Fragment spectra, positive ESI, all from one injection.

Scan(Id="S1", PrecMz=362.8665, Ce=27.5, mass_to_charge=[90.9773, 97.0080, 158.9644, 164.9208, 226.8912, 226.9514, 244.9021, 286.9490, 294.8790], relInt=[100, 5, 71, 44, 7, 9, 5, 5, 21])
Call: Likely inorganic or metal-containing ion. The spectrum may be mixed. Retention 33.1 min.

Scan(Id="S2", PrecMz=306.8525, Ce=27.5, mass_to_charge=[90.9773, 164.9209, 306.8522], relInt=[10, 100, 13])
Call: Likely inorganic or metal-containing ion. Retention 33.1 min.

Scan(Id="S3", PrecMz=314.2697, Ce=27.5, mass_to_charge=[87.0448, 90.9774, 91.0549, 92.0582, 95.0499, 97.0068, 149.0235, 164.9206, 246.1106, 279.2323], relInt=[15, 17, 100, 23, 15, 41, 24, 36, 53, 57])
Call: A weak lead: FA 18:2;O, C18H32O3, [M+NH4]+. Some main peaks are unassigned, so the spectrum may be mixed. The spectrum may be mixed. Retention 33.0 min.

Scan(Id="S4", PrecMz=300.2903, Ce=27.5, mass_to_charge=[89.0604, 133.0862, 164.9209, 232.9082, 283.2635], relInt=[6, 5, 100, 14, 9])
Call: Best ion formula, uncertain: C18H38NO2+. Some main peaks are unassigned, so the spectrum may be mixed. The spectrum may be mixed. Retention 33.0 min.

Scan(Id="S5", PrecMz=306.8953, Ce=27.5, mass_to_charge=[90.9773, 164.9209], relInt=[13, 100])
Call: Likely inorganic or metal-containing ion. The spectrum may be mixed. Retention 33.1 min.

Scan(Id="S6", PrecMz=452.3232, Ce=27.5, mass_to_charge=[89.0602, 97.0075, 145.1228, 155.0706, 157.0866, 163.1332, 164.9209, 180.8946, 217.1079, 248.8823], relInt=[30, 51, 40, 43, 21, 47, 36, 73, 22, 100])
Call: Best ion formula, uncertain: C22H46NO8+. Some main peaks are unassigned, so the spectrum may be mixed. Retention 33.0 min.

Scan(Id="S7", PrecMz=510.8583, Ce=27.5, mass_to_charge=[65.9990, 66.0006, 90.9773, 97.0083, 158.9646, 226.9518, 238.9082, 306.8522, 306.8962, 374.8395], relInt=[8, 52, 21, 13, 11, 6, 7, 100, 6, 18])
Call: Likely inorganic or metal-containing ion. The spectrum may be mixed. Retention 33.0 min.

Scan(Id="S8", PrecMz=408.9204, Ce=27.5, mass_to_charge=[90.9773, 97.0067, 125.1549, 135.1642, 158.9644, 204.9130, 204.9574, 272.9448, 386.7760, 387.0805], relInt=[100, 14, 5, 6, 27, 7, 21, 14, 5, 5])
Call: Likely inorganic or metal-containing ion. Retention 33.0 min.

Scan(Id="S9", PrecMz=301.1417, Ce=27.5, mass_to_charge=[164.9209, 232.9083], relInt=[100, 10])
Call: Best ion formula, uncertain: C16H22NaO4+. This ion alone may not settle the call. Some main peaks are unassigned, so the spectrum may be mixed. The spectrum may be mixed. Retention 33.0 min.

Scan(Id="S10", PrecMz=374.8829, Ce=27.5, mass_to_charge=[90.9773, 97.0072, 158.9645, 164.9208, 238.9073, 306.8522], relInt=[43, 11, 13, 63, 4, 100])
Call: Likely inorganic or metal-containing ion. The spectrum may be mixed. Retention 33.0 min.

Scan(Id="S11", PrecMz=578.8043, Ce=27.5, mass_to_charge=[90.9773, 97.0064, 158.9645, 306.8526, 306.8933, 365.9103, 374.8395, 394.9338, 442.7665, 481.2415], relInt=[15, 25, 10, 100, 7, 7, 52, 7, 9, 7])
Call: Likely inorganic or metal-containing ion. Retention 33.0 min.

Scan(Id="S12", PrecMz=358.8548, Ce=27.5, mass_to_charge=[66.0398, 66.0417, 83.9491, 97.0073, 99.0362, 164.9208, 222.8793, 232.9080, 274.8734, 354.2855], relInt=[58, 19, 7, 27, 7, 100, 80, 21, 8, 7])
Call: Likely inorganic or metal-containing ion. Retention 33.1 min.

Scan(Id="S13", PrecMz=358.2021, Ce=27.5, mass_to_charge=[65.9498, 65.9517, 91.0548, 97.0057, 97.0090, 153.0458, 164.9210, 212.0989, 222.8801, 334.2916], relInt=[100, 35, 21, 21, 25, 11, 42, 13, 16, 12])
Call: Best ion formula, uncertain: C21H28NO4+. This scan alone may not settle the call. Some main peaks are unassigned, so the spectrum may be mixed. Retention 33.1 min.

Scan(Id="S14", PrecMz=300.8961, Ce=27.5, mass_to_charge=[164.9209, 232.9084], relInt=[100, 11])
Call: Likely inorganic or metal-containing ion. Retention 33.0 min.

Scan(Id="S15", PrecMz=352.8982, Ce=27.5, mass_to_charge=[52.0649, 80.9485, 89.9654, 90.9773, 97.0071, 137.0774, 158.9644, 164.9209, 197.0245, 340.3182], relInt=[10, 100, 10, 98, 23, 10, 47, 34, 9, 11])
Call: Likely inorganic or metal-containing ion. Retention 33.0 min.

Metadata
Sample origin: Homo sapiens
Acquired on: Thermo Q Exactive Orbitrap
Time: day 6
Material: Adipocyte spheroids
Extract: ACN phase
Treatment: adipogenic differentiation cocktail
Method: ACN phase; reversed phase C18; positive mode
Strain: TERT-hWA
Title: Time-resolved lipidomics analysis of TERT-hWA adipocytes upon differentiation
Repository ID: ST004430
